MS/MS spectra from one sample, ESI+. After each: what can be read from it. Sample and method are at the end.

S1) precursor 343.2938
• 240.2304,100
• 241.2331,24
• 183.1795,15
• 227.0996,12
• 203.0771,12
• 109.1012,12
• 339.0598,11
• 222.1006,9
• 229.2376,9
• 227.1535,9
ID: Ion formula probably C19H39N2O3+. Likely class: Carboxylic acids and derivatives. Retention 328 s.
Peak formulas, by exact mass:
- 109.1012 C8H13+
- 240.2304 C15H30NO+ (C4H9NO2 lost)

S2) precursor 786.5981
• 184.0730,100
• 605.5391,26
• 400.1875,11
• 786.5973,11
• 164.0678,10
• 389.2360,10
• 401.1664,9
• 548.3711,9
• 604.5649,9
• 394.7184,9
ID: Ion formula probably C44H85NO8P+. Likely class: Glycerophospholipids. Retention 376 s.
Peak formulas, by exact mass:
- 548.3711 C28H55NO7P+
- 604.5649 C39H74NO3+ (C5H11O5P lost)
- 786.5973 precursor

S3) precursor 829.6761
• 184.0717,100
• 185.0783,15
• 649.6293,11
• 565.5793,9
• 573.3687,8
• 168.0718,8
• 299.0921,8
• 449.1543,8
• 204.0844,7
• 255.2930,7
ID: Ion formula probably C47H94N2O7P+. Retention 411 s.
Peak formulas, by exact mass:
- 649.6293 C46H81O+ (CH13N2O6P lost)

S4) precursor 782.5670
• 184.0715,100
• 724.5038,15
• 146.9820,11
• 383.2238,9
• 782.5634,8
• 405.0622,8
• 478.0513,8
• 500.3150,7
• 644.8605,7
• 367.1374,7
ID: Likely the lipid PC 36:4 (C44H80NO8P, [M+H]+). Retention 415 s.
Peak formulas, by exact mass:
- 500.3150 C26H47NO6P+
- 724.5038 C41H73O8P+•
- 782.5634 precursor

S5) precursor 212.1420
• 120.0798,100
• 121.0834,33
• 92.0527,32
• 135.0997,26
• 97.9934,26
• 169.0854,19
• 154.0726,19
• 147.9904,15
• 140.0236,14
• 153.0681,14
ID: C15H18N+; most likely C15H17N as [M+H]+. No structure assigned. Some main peaks are unassigned, so the spectrum may be mixed. Retention 427 s.

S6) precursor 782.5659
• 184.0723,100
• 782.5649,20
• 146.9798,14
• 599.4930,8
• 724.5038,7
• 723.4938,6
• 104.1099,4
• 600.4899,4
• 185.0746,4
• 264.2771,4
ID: C44H81NO8P+; most likely C44H80NO8P as [M+H]+. No structure assigned. Likely class: Glycerophospholipids. Retention 446 s.
Peak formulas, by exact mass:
- 723.4938 C41H72O8P+ (C3H9N lost)
- 782.5649 precursor

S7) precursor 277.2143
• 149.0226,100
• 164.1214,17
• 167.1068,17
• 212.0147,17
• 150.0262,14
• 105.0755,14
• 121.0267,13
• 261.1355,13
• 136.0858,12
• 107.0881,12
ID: Ion formula probably C18H29O2+. Some main peaks are unassigned, so the spectrum may be mixed. Retention 449 s.

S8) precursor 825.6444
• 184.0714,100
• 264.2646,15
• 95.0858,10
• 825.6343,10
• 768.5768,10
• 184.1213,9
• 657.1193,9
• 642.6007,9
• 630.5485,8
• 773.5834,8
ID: Ion formula probably C47H90N2O7P+. Retention 460 s.
Peak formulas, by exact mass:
- 95.0858 C7H11+

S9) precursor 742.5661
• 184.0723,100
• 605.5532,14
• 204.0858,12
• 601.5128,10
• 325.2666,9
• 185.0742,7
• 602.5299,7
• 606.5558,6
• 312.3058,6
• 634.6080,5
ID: Likely the lipid PC O-34:3 (C42H80NO7P, [M+H]+). Retention 475 s.
Peak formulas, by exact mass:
- 634.6080 C41H80NO3+ (CHO4P lost)

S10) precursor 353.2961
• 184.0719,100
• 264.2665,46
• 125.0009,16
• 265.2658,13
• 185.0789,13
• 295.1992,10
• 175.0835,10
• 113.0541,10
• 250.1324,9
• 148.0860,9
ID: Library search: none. No confident formula. Retention 491 s.

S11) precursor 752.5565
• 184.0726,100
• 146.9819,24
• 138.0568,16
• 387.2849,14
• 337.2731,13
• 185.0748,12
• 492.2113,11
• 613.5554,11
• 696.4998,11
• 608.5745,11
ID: Ion formula probably C43H79NO7P+. Likely class: Glycerophospholipids. Retention 498 s.
Peak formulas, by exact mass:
- 337.2731 C21H37O3+
- 608.5745 C42H74NO+ (CH5O6P lost)
- 613.5554 C41H73O3+ (C2H6NO4P lost)

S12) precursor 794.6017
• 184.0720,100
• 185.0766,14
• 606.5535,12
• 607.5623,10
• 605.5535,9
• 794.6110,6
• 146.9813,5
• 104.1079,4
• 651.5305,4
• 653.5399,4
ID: C46H85NO7P+; most likely C46H84NO7P as [M+H]+. No structure assigned. Likely class: Glycerophospholipids. This scan alone may not settle the call. Retention 505 s.
Peak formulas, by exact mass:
- 606.5535 C35H77NO4P+ (C11H8O3 lost)
- 607.5623 C39H75O4+ (C7H10NO3P lost)
- 794.6110 precursor

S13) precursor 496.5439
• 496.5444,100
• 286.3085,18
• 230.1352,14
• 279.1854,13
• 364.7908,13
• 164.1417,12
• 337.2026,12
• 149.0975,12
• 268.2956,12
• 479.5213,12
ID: Ion formula probably C33H70NO+. Some main peaks are unassigned, so the spectrum may be mixed. Retention 511 s.

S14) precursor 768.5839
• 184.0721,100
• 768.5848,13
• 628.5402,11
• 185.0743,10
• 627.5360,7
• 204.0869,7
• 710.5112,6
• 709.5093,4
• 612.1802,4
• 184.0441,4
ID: Ion formula probably C44H83NO7P+. Likely class: Glycerophospholipids. Retention 518 s.
Peak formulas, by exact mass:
- 627.5360 C41H71O4+ (C3H12NO3P lost)
- 628.5402 C37H75NO4P+ (C7H8O3 lost)
- 709.5093 C41H74O7P+ (C3H9N lost)
- 710.5112 C40H73NO7P+ (C4H10 lost)
- 768.5848 precursor

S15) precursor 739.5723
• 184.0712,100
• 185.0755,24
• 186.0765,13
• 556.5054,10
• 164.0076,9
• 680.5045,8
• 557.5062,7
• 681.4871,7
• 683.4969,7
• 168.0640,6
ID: Ion formula probably C42H80N2O6P+. Retention 529 s.

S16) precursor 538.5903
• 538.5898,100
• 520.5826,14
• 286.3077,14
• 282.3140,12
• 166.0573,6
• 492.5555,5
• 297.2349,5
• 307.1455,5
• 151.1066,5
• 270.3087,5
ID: Ion formula probably C36H76NO+. Retention 542 s.

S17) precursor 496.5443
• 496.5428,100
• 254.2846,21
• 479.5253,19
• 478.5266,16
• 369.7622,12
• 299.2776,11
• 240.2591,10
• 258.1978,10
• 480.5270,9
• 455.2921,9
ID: Ion formula probably C33H70NO+. Retention 542 s.

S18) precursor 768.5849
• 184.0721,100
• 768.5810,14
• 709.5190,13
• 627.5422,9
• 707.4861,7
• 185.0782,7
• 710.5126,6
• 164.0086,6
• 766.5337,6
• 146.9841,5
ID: Ion formula probably C44H83NO7P+. Likely class: Glycerophospholipids. Retention 549 s.
Peak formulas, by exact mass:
- 146.9841 C4H4O4P+
- 627.5422 C38H76O4P+ (C6H7NO3 lost)
- 709.5190 C41H74O7P+ (C3H9N lost)
- 710.5126 C40H73NO7P+ (C4H10 lost)
- 768.5810 precursor

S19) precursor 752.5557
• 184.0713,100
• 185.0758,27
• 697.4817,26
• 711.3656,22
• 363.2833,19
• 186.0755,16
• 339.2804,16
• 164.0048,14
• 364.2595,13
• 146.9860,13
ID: Ion formula probably C43H79NO7P+. Likely class: Glycerophospholipids. Retention 551 s.

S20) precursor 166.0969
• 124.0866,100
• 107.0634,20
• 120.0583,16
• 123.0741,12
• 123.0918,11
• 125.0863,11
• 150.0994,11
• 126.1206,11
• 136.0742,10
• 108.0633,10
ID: Ion formula probably C8H12N3O+. This scan alone may not settle the call. Retention 552 s.
Peak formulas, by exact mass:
- 123.0918 C7H11N2+ (HNCO lost)
- 124.0866 C6H10N3+ (C2H2O lost)

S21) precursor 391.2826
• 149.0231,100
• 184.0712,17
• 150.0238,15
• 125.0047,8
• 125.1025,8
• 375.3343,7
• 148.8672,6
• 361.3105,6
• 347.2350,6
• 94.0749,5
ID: [M+H]+ of C24H38O4; a weak lead is Dioctyl Phthalate, CCCCCCCCOC(=O)c1ccccc1C(=O)OCCCCCCCC or something close to it. Likely class: Benzene and substituted derivatives. Retention 556 s.
Peak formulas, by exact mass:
- 149.0231 C8H5O3+
Possible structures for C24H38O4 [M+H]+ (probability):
- 7% Dioctyl Phthalate, CCCCCCCCOC(=O)c1ccccc1C(=O)OCCCCCCCC
- 4% 2-hexadecoxycarbonylbenzoic acid, CCCCCCCCCCCCCCCCOC(=O)c1ccccc1C(=O)O
- 89% something else

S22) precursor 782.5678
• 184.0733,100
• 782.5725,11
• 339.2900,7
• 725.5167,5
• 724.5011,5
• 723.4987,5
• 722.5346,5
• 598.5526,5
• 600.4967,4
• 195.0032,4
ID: Likely the lipid PC 36:4 (C44H80NO8P, [M+H]+). Retention 574 s.
Peak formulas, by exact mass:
- 195.0032 C5H8O6P+
- 339.2900 C21H39O3+
- 598.5526 C40H72NO2+ (C4H9O6P lost)
- 600.4967 C38H66NO4+ (C6H15O4P lost)
- 782.5725 precursor

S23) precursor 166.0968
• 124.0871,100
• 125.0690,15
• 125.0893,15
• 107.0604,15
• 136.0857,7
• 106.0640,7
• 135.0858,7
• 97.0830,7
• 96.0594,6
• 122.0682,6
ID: C8H12N3O+; most likely C8H11N3O as [M+H]+. No structure assigned. This scan alone may not settle the call. Retention 584 s.
Peak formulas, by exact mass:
- 106.0640 C7H8N+ (CH4N2O lost)
- 107.0604 C6H7N2+ (C2H5NO lost)
- 124.0871 C6H10N3+ (C2H2O lost)
- 136.0857 C7H10N3+ (CH2O lost)
Possible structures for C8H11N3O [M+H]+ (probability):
- 15% N-(4,6-dimethylpyrimidin-2-yl)acetamide, CC(=O)Nc1nc(C)cc(C)n1
- 85% something else

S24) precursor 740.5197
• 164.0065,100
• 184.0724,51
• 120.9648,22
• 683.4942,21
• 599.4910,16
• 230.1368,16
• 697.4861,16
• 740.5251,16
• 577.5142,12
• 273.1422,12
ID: Ion formula probably C41H75NO8P+. This scan alone may not settle the call. Retention 584 s.

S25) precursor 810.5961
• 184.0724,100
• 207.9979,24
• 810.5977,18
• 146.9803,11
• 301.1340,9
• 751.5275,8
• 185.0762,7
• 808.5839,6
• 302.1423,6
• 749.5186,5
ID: C46H85NO8P+; most likely C46H84NO8P as [M+H]+. No structure assigned. Likely class: Glycerophospholipids. Retention 597 s.
Peak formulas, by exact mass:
- 751.5275 C43H76O8P+ (C3H9N lost)
- 810.5977 precursor

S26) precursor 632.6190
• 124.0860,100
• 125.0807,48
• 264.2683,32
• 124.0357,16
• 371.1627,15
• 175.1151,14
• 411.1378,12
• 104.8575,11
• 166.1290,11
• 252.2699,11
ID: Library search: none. No confident formula. By mass alone: 124.0860 C6H10N3+. Retention 597 s.

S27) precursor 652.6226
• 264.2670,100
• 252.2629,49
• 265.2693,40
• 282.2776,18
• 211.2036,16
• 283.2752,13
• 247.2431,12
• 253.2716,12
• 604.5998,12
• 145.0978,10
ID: Likely the lipid Cer 41:1;O3 (C41H81NO4, [M+H]+). Retention 598 s.
Peak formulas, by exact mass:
- 211.2036 C14H27O+
- 264.2670 C18H34N+
- 282.2776 C18H36NO+
- 604.5998 C40H78NO2+ (CH4O2 lost)

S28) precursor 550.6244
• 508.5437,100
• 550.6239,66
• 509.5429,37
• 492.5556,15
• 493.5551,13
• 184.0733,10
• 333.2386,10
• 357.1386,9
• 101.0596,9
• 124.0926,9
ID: Ion formula probably C38H80N+. Some main peaks are unassigned, so the spectrum may be mixed. Retention 601 s.

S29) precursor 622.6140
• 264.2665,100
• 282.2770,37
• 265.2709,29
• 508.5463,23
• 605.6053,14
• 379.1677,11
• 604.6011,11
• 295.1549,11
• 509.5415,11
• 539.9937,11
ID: C40H80NO3+; most likely C40H79NO3 as [M+H]+. No structure assigned. Likely class: Sphingolipids. This scan alone may not settle the call. Retention 605 s.
Peak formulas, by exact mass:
- 264.2665 C18H34N+
- 282.2770 C18H36NO+
- 508.5463 C34H70NO+ (C6H10O2 lost)
- 604.6011 C40H78NO2+ (H2O lost)

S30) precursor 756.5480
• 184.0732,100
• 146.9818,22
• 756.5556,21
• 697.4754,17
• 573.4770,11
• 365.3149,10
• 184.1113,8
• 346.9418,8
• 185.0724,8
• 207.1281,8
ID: Likely the lipid PC 34:3 (C42H78NO8P, [M+H]+). Retention 605 s.
Peak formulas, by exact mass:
- 184.1113 C13H14N+
- 365.3149 C20H46O3P+
- 697.4754 C39H70O8P+ (C3H9N lost)
- 756.5556 precursor

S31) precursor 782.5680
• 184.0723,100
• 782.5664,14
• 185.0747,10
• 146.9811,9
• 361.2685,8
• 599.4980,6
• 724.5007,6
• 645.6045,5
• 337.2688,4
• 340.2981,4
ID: Likely the lipid PC 36:4 (C44H80NO8P, [M+H]+). Retention 620 s.
Peak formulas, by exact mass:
- 599.4980 C39H67O4+ (C5H14NO4P lost)
- 782.5664 precursor

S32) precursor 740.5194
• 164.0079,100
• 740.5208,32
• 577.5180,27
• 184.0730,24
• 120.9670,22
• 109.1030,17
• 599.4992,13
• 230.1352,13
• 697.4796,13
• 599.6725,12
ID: Ion formula probably C41H75NO8P+. This scan alone may not settle the call. Retention 622 s.

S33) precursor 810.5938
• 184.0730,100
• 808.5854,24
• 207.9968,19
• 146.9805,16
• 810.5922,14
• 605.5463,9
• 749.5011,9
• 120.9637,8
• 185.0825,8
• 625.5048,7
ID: Likely the lipid PC 38:4 (C46H84NO8P, [M+H]+). Retention 627 s.
Peak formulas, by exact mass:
- 605.5463 C39H73O4+

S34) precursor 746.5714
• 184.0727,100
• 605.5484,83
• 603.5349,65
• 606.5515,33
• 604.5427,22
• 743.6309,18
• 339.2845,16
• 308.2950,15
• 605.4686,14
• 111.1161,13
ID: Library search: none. No confident formula. By mass alone: 111.1161 C8H15+. Retention 629 s.

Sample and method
Sample origin: Homo sapiens
Mass spectrometer: maXis
Material: cystic fibrosis sputum
Treatment: culture in medium at set pH
Clinical group: cystic fibrosis
Dose: pH 6
Data set: WinCF pH Experiment Dec 2015
Accession: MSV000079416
